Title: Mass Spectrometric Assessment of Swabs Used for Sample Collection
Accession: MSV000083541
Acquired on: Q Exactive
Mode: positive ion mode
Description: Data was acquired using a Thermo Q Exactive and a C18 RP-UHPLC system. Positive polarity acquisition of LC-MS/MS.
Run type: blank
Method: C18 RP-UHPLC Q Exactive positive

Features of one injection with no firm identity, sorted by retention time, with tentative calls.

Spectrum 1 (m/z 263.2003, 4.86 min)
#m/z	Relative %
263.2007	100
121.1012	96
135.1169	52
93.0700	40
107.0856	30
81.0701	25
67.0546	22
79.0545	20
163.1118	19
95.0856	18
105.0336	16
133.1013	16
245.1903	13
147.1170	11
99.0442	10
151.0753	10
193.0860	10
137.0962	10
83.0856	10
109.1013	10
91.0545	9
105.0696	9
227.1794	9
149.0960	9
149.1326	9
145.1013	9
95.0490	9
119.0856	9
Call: A weak lead: FA 17:3;O, C17H28O3, [M+H-H2O]+.
Fragment ions: 67.0546 = C5H7+ | 79.0545 = C6H7+ | 81.0701 = C6H9+ | 83.0856 = C6H11+ | 91.0545 = C7H7+ | 93.0700 = C7H9+ | 95.0490 = C6H7O+ | 95.0856 = C7H11+ | 99.0442 = C5H7O2+ | 105.0336 = C7H5O+ | 105.0696 = C8H9+ | 107.0856 = C8H11+ | 109.1013 = C8H13+ | 119.0856 = C9H11+ | 121.1012 = C9H13+ | 133.1013 = C10H13+ | 135.1169 = C10H15+ | 137.0962 = C9H13O+ | 145.1013 = C11H13+ | 147.1170 = C11H15+ | 149.0960 = C10H13O+ | 149.1326 = C11H17+ | 151.0753 = C9H11O2+ | 163.1118 = C11H15O+ | 227.1794 = C17H23+ loss of 2 H2O | 245.1903 = C17H25O+ loss of H2O | 263.2007 = C17H27O2+ (precursor)

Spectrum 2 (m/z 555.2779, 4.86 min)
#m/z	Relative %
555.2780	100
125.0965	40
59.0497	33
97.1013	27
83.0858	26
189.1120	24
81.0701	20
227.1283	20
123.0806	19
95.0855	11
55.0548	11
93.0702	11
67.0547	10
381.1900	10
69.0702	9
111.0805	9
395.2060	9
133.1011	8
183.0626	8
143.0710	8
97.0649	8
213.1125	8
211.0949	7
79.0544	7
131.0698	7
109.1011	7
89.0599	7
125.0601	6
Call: By mass alone: 143.0710 C7H11O3+, 133.1011 C10H13+, 125.0965 C8H13O+, 125.0601 C7H9O2+, 123.0806 C8H11O+, 111.0805 C7H11O+, 109.1011 C8H13+, 97.1013 C7H13+, 97.0649 C6H9O+, 95.0855 C7H11+, 93.0702 C7H9+, 89.0599 C4H9O2+, 83.0858 C6H11+, 81.0701 C6H9+, 79.0544 C6H7+, 69.0702 C5H9+, 67.0547 C5H7+, 59.0497 C3H7O+, 55.0548 C4H7+. Formula candidates: C26H44NaO11+ (score 0.24, explains 100%); C28H43O11+ (score 0.15, explains 96%). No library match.

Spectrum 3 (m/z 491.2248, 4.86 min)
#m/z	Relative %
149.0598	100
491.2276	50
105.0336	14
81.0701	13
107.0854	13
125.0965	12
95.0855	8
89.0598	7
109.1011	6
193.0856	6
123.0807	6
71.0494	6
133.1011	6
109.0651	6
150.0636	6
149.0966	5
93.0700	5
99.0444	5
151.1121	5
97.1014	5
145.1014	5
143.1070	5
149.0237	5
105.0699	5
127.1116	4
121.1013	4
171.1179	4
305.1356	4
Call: By mass alone: 149.0966 C10H13O+, 133.1011 C10H13+, 125.0965 C8H13O+, 123.0807 C8H11O+, 109.1011 C8H13+, 109.0651 C7H9O+, 107.0854 C8H11+, 99.0444 C5H7O2+, 95.0855 C7H11+, 93.0700 C7H9+, 89.0598 C4H9O2+, 81.0701 C6H9+, 71.0494 C4H7O+. Formula candidates: C19H40O12P+ (score 0.18, explains 96%); C24H36NaO9+ (score 0.13, explains 96%). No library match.

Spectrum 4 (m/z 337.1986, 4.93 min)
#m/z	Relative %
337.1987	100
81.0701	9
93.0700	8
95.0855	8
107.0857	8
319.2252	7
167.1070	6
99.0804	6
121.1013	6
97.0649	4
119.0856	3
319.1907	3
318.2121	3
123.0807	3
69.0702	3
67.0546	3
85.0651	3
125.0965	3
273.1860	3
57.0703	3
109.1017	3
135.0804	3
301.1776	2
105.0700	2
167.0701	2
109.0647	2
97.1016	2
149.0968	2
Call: Ion formula probably C17H30NaO5+. This ion alone may not settle the call.
Fragment ions: 57.0703 = C4H9+ | 67.0546 = C5H7+ | 69.0702 = C5H9+ | 81.0701 = C6H9+ | 85.0651 = C5H9O+ | 93.0700 = C7H9+ | 95.0855 = C7H11+ | 97.0649 = C6H9O+ | 97.1016 = C7H13+ | 99.0804 = C6H11O+ | 105.0700 = C8H9+ | 107.0857 = C8H11+ | 109.0647 = C7H9O+ | 109.1017 = C8H13+ | 119.0856 = C9H11+ | 121.1013 = C9H13+ | 123.0807 = C8H11O+ | 125.0965 = C8H13O+ | 135.0804 = C9H11O+ | 149.0968 = C10H13O+ | 167.0701 = C9H11O3+ | 167.1070 = C10H15O2+ | 337.1987 = C17H30NaO5+ (precursor)

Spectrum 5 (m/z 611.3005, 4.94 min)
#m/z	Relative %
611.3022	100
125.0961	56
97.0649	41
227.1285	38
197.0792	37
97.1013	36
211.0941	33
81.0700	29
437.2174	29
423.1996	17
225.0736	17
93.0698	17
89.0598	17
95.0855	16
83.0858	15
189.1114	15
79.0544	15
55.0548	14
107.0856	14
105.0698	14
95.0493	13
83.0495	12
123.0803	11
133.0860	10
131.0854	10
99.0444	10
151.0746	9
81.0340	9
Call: By mass alone: 133.0860 C6H13O3+, 131.0854 C10H11+, 125.0961 C8H13O+, 123.0803 C8H11O+, 107.0856 C8H11+, 105.0698 C8H9+, 99.0444 C5H7O2+, 97.1013 C7H13+, 97.0649 C6H9O+, 95.0855 C7H11+, 95.0493 C6H7O+, 93.0698 C7H9+, 89.0598 C4H9O2+, 83.0858 C6H11+, 83.0495 C5H7O+, 81.0700 C6H9+, 81.0340 C5H5O+, 79.0544 C6H7+, 55.0548 C4H7+. Formula candidates: C29H48NaO12+ (score 0.10, explains 100%). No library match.

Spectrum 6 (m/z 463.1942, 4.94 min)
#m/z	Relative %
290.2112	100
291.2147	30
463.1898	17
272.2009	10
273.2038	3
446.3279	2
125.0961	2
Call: Ion formula probably C22H32NaO9+. A better scan would help confirm this.

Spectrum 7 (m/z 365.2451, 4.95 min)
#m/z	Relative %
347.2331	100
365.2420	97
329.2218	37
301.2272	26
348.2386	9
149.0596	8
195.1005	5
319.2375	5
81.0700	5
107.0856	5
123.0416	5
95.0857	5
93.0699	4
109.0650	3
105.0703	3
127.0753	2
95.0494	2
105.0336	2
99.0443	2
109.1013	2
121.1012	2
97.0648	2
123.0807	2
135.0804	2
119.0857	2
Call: By mass alone: 107.0856 C8H11+, 81.0700 C6H9+. Formula: undetermined. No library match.

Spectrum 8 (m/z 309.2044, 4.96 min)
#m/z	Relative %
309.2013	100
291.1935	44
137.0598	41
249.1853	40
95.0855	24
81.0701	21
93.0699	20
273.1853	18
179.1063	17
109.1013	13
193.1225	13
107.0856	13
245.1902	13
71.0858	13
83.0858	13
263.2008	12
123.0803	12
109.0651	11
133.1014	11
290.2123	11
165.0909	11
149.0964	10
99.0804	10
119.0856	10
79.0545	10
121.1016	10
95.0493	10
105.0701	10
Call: Precursor loses H2O to 291.1935. By mass alone: 149.0964 C10H13O+, 133.1014 C10H13+, 123.0803 C8H11O+, 119.0856 C9H11+, 109.1013 C8H13+, 109.0651 C7H9O+, 107.0856 C8H11+, 105.0701 C8H9+, 99.0804 C6H11O+, 95.0855 C7H11+, 95.0493 C6H7O+, 93.0699 C7H9+, 83.0858 C6H11+, 81.0701 C6H9+, 79.0545 C6H7+, 71.0858 C5H11+. Formula: undetermined. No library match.

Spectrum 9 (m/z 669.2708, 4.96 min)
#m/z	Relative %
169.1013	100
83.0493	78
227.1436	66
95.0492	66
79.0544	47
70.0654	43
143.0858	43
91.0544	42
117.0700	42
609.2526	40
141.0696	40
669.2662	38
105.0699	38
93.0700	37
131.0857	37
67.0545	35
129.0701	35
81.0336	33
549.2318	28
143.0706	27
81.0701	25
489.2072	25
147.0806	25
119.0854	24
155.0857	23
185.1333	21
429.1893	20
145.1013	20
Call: Precursor loses C2H4O2 to 609.2526, C6H12O6 to 489.2072. Formula candidates: C27H45N2O17+ (score 0.60, explains 100%). Assuming C27H45N2O17+: fragments: 609.2526 C25H41N2O15+, 549.2318 C23H37N2O13+, 489.2072 C21H33N2O11+, 429.1893 C24H29O7+, 227.1436 C16H19O+, 185.1333 C14H17+, 169.1013 C13H13+, 155.0857 C12H11+, 147.0806 C10H11O+, 145.1013 C11H13+, 143.0858 C11H11+, 143.0706 C7H11O3+, 141.0696 C11H9+, 131.0857 C10H11+, 129.0701 C10H9+, 119.0854 C9H11+, 117.0700 C9H9+, 105.0699 C8H9+, 95.0492 C6H7O+, 93.0700 C7H9+, 91.0544 C7H7+, 83.0493 C5H7O+, 81.0701 C6H9+, 81.0336 C5H5O+, 79.0544 C6H7+, 70.0654 C4H8N+, 67.0545 C5H7+. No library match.

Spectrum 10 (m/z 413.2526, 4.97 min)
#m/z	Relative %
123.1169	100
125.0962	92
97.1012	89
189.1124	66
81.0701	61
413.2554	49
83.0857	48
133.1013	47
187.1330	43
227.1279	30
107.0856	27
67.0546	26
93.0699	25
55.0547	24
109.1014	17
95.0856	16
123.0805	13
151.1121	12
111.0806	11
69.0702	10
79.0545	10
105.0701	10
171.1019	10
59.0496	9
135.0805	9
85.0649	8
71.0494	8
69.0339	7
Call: Ion formula probably C22H37O7+.
Fragment ions: 55.0547 = C4H7+ | 59.0496 = C3H7O+ | 67.0546 = C5H7+ | 69.0339 = C4H5O+ | 69.0702 = C5H9+ | 71.0494 = C4H7O+ | 79.0545 = C6H7+ | 81.0701 = C6H9+ | 83.0857 = C6H11+ | 85.0649 = C5H9O+ | 93.0699 = C7H9+ | 95.0856 = C7H11+ | 97.1012 = C7H13+ | 105.0701 = C8H9+ | 107.0856 = C8H11+ | 109.1014 = C8H13+ | 111.0806 = C7H11O+ | 123.0805 = C8H11O+ | 123.1169 = C9H15+ | 125.0962 = C8H13O+ | 133.1013 = C10H13+ | 135.0805 = C9H11O+ | 151.1121 = C10H15O+ | 171.1019 = C9H15O3+ | 187.1330 = C10H19O3+ | 189.1124 = C9H17O4+ | 227.1279 = C12H19O4+ | 413.2554 = C22H37O7+ (precursor)

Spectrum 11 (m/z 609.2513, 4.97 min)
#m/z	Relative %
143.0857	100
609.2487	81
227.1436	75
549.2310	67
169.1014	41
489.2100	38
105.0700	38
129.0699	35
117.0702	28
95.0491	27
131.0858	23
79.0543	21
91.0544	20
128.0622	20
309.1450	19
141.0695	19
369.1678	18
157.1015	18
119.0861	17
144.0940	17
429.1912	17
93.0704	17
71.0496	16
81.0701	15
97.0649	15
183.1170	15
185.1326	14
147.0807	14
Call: Likely formula C28H42O13 ([M+Na]+, ion C28H42NaO13+).
Fragment ions: 71.0496 = C4H7O+ | 79.0543 = C6H7+ | 81.0701 = C6H9+ | 91.0544 = C7H7+ | 93.0704 = C7H9+ | 95.0491 = C6H7O+ | 97.0649 = C6H9O+ | 105.0700 = C8H9+ | 117.0702 = C9H9+ | 119.0861 = C9H11+ | 128.0622 = C10H8+• | 129.0699 = C10H9+ | 131.0858 = C10H11+ | 141.0695 = C11H9+ | 143.0857 = C11H11+ | 144.0940 = C11H12+• | 147.0807 = C10H11O+ | 157.1015 = C12H13+ | 169.1014 = C13H13+ | 183.1170 = C14H15+ | 185.1326 = C14H17+ | 227.1436 = C16H19O+ | 309.1450 = C18H22NaO3+ | 369.1678 = C20H26NaO5+ | 549.2310 = C26H38NaO11+ loss of C2H4O2 | 609.2487 = C28H42NaO13+ (precursor)

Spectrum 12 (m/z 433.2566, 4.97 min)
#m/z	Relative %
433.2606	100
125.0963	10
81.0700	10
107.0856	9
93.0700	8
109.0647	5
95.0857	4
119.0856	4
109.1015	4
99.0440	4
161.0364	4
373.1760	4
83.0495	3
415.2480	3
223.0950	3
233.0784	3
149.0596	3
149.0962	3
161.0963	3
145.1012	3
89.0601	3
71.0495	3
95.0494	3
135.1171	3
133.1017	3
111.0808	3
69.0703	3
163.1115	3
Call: Precursor loses H2O to 415.2480. By mass alone: 149.0962 C10H13O+, 145.1012 C11H13+, 135.1171 C10H15+, 133.1017 C10H13+, 125.0963 C8H13O+, 119.0856 C9H11+, 111.0808 C7H11O+, 109.1015 C8H13+, 109.0647 C7H9O+, 107.0856 C8H11+, 99.0440 C5H7O2+, 95.0857 C7H11+, 95.0494 C6H7O+, 93.0700 C7H9+, 89.0601 C4H9O2+, 83.0495 C5H7O+, 81.0700 C6H9+, 71.0495 C4H7O+, 69.0703 C5H9+. Formula candidates: C23H38NaO6+ (score 0.09, explains 91%). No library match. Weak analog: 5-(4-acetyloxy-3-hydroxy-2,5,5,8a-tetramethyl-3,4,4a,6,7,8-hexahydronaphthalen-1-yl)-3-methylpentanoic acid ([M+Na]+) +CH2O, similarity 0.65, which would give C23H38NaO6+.

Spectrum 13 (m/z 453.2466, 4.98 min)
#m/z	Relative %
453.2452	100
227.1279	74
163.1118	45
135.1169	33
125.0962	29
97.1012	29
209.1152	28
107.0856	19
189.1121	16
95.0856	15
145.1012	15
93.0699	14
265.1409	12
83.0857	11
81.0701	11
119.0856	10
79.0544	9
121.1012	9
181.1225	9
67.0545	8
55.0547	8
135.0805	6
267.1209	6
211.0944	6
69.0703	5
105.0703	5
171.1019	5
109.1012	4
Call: Ion formula probably C22H38NaO8+. This ion alone may not settle the call.
Fragment ions: 55.0547 = C4H7+ | 67.0545 = C5H7+ | 69.0703 = C5H9+ | 79.0544 = C6H7+ | 81.0701 = C6H9+ | 83.0857 = C6H11+ | 93.0699 = C7H9+ | 95.0856 = C7H11+ | 97.1012 = C7H13+ | 105.0703 = C8H9+ | 107.0856 = C8H11+ | 109.1012 = C8H13+ | 119.0856 = C9H11+ | 121.1012 = C9H13+ | 125.0962 = C8H13O+ | 135.0805 = C9H11O+ | 135.1169 = C10H15+ | 145.1012 = C11H13+ | 163.1118 = C11H15O+ | 171.1019 = C9H15O3+ | 181.1225 = C11H17O2+ | 189.1121 = C9H17O4+ | 209.1152 = C10H18NaO3+ | 211.0944 = C9H16NaO4+ | 227.1279 = C12H19O4+ | 265.1409 = C13H22NaO4+ | 267.1209 = C12H20NaO5+ | 453.2452 = C22H38NaO8+ (precursor)

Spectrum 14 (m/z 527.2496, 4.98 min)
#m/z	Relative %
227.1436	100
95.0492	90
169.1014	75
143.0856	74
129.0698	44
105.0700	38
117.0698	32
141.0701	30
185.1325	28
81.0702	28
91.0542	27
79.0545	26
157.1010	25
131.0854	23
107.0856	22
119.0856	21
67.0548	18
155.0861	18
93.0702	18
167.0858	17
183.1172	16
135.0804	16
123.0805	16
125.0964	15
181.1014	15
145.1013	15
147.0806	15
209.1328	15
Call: Likely formula C26H38O11 ([M+H]+, ion C26H39O11+).
Fragment ions: 67.0548 = C5H7+ | 79.0545 = C6H7+ | 81.0702 = C6H9+ | 91.0542 = C7H7+ | 93.0702 = C7H9+ | 95.0492 = C6H7O+ | 105.0700 = C8H9+ | 107.0856 = C8H11+ | 117.0698 = C9H9+ | 119.0856 = C9H11+ | 123.0805 = C8H11O+ | 125.0964 = C8H13O+ | 129.0698 = C10H9+ | 131.0854 = C10H11+ | 135.0804 = C9H11O+ | 141.0701 = C11H9+ | 143.0856 = C11H11+ | 145.1013 = C11H13+ | 147.0806 = C10H11O+ | 155.0861 = C12H11+ | 157.1010 = C12H13+ | 167.0858 = C13H11+ | 169.1014 = C13H13+ | 181.1014 = C14H13+ | 183.1172 = C14H15+ | 185.1325 = C14H17+ | 209.1328 = C16H17+ | 227.1436 = C16H19O+

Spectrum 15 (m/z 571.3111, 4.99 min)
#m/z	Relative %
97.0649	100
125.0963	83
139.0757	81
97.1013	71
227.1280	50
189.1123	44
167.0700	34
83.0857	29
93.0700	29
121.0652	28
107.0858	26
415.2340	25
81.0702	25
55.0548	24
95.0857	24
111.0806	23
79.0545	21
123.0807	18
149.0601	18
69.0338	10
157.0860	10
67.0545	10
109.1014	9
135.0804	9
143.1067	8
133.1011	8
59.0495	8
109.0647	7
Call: Likely formula C29H46O11 ([M+H]+, ion C29H47O11+).
Fragment ions: 55.0548 = C4H7+ | 59.0495 = C3H7O+ | 67.0545 = C5H7+ | 69.0338 = C4H5O+ | 79.0545 = C6H7+ | 81.0702 = C6H9+ | 83.0857 = C6H11+ | 93.0700 = C7H9+ | 95.0857 = C7H11+ | 97.0649 = C6H9O+ | 97.1013 = C7H13+ | 107.0858 = C8H11+ | 109.0647 = C7H9O+ | 109.1014 = C8H13+ | 111.0806 = C7H11O+ | 121.0652 = C8H9O+ | 123.0807 = C8H11O+ | 125.0963 = C8H13O+ | 133.1011 = C10H13+ | 135.0804 = C9H11O+ | 139.0757 = C8H11O2+ | 143.1067 = C8H15O2+ | 149.0601 = C9H9O2+ | 157.0860 = C8H13O3+ | 167.0700 = C9H11O3+ | 189.1123 = C9H17O4+ | 227.1280 = C12H19O4+ | 415.2340 = C21H35O8+

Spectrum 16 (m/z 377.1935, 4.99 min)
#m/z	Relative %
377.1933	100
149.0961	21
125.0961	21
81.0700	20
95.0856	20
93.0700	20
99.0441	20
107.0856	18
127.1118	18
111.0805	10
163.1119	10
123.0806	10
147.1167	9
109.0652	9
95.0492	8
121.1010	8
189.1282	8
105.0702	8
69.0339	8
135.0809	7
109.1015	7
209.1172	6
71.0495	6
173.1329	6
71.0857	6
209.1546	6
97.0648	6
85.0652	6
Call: Tentatively CC(=O)OC1C(O)C(C)(O)C(C=CC(=O)O)C2(C)CCCC(C)(C)C12 (C19H30O6, [M+Na]+).
Chance of each structure for C19H30O6 [M+Na]+: CC(=O)OC1C(O)C(C)(O)C(C=CC(=O)O)C2(C)CCCC(C)(C)C12 (52%) | other (48%)
Fragment ions: 69.0339 = C4H5O+ | 71.0495 = C4H7O+ | 71.0857 = C5H11+ | 81.0700 = C6H9+ | 85.0652 = C5H9O+ | 93.0700 = C7H9+ | 95.0492 = C6H7O+ | 95.0856 = C7H11+ | 97.0648 = C6H9O+ | 99.0441 = C5H7O2+ | 105.0702 = C8H9+ | 107.0856 = C8H11+ | 109.0652 = C7H9O+ | 109.1015 = C8H13+ | 111.0805 = C7H11O+ | 121.1010 = C9H13+ | 123.0806 = C8H11O+ | 125.0961 = C8H13O+ | 127.1118 = C8H15O+ | 135.0809 = C9H11O+ | 147.1167 = C11H15+ | 149.0961 = C10H13O+ | 163.1119 = C11H15O+ | 173.1329 = C13H17+ | 189.1282 = C13H17O+ | 209.1172 = C12H17O3+ | 209.1546 = C13H21O2+ | 377.1933 = C19H30NaO6+ (precursor)

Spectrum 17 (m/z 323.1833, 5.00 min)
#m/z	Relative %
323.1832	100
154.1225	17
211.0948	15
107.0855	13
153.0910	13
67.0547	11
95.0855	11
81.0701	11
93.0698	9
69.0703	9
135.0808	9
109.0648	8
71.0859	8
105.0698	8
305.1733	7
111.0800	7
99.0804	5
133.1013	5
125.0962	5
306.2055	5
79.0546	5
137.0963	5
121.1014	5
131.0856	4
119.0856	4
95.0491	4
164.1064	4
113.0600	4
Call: Precursor loses H2O to 305.1733. By mass alone: 154.1225 C9H16NO+, 137.0963 C9H13O+, 133.1013 C10H13+, 131.0856 C10H11+, 125.0962 C8H13O+, 121.1014 C9H13+, 119.0856 C9H11+, 113.0600 C6H9O2+, 109.0648 C7H9O+, 107.0855 C8H11+, 105.0698 C8H9+, 99.0804 C6H11O+, 95.0855 C7H11+, 95.0491 C6H7O+, 93.0698 C7H9+, 81.0701 C6H9+, 79.0546 C6H7+, 71.0859 C5H11+, 69.0703 C5H9+, 67.0547 C5H7+. Formula: undetermined. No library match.

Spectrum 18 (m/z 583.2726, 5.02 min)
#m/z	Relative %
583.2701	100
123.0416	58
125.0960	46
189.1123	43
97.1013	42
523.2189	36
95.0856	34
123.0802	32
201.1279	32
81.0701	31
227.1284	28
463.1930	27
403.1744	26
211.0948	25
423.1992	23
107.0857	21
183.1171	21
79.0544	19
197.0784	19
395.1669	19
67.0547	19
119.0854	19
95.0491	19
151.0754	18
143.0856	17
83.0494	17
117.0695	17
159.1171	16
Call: Ion formula probably C27H44NaO12+. This ion alone may not settle the call.
Fragment ions: 67.0547 = C5H7+ | 79.0544 = C6H7+ | 81.0701 = C6H9+ | 83.0494 = C5H7O+ | 95.0491 = C6H7O+ | 95.0856 = C7H11+ | 97.1013 = C7H13+ | 107.0857 = C8H11+ | 117.0695 = C9H9+ | 119.0854 = C9H11+ | 123.0416 = C5H8NaO2+ | 123.0802 = C8H11O+ | 125.0960 = C8H13O+ | 143.0856 = C11H11+ | 151.0754 = C9H11O2+ | 159.1171 = C12H15+ | 183.1171 = C14H15+ | 189.1123 = C9H17O4+ | 197.0784 = C8H14NaO4+ | 201.1279 = C14H17O+ | 211.0948 = C9H16NaO4+ | 227.1284 = C12H19O4+ | 395.1669 = C18H28NaO8+ | 403.1744 = C20H28NaO7+ | 423.1992 = C20H32NaO8+ | 463.1930 = C22H32NaO9+ | 583.2701 = C27H44NaO12+ (precursor)

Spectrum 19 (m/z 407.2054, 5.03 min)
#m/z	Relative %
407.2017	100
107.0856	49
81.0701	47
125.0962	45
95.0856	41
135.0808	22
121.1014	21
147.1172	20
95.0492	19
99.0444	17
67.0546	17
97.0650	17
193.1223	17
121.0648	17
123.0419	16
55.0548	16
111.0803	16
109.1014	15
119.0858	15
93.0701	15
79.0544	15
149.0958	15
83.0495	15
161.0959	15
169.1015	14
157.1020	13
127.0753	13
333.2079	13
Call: Formula candidates: C22H31O7+ (score 0.78, explains 96%). Top candidate: [M+H]+ of C22H30O7. Assuming C22H31O7+: fragments: 193.1223 C12H17O2+, 169.1015 C13H13+, 161.0959 C11H13O+, 157.1020 C12H13+, 149.0958 C10H13O+, 147.1172 C11H15+, 135.0808 C9H11O+, 127.0753 C7H11O2+, 125.0962 C8H13O+, 121.1014 C9H13+, 121.0648 C8H9O+, 119.0858 C9H11+, 111.0803 C7H11O+, 109.1014 C8H13+, 107.0856 C8H11+, 99.0444 C5H7O2+, 97.0650 C6H9O+, 95.0856 C7H11+, 95.0492 C6H7O+, 93.0701 C7H9+, 83.0495 C5H7O+, 81.0701 C6H9+, 79.0544 C6H7+, 67.0546 C5H7+, 55.0548 C4H7+. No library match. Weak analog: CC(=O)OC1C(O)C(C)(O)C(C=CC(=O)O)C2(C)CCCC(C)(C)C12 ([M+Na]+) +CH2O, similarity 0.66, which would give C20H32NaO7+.
